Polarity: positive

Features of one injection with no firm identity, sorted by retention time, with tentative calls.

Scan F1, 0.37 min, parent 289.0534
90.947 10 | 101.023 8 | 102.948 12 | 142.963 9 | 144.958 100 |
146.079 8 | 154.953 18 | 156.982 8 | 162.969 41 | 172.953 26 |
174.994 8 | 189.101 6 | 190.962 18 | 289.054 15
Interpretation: By mass alone: 101.023 C4H5O3+.

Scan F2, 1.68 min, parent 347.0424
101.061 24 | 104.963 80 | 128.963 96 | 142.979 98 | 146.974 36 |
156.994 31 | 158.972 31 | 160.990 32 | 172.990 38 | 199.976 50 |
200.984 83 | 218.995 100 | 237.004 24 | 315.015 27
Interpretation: Likely iron adduct ion: FeC13H18NO5Na+. (p = 0.69)

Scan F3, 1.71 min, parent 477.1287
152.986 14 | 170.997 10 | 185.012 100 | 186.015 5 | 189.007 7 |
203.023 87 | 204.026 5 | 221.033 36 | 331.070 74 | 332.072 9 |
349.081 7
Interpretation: Likely metal adduct ion. (p = 0.73)
